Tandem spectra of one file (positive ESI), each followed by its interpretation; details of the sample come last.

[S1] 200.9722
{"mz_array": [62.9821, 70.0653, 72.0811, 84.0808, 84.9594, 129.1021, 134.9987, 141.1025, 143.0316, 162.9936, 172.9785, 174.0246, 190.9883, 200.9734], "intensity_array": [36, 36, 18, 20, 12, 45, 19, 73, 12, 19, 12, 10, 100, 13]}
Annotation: Best ion formula, uncertain: C7H2N2NaO2S+. This ion alone may not settle the call. Much of the strong signal is not assigned to this ion. RT 0.2 min.

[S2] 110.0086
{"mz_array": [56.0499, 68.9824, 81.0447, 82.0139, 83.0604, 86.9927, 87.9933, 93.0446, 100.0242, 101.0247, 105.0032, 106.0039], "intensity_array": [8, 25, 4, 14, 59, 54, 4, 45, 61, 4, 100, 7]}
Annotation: Probably not a sample metabolite as such: magnesium adduct ion, MgC3H4NO2+. (p = 0.80). RT 0.2 min.

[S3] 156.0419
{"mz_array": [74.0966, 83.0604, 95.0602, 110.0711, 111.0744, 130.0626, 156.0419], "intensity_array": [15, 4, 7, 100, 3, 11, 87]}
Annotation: Likely inorganic or metal-containing ion. This scan alone may not settle the call. (p = 0.78). RT 0.2 min.

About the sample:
Sample origin: Rattus
MS platform: Q Exactive
Preparation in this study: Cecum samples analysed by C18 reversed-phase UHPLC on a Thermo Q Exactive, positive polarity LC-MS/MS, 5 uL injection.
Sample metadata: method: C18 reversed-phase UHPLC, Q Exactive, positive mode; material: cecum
Project: SEED - Rat Cecum
Keywords: SEED, CMI, rat, cecum
Repository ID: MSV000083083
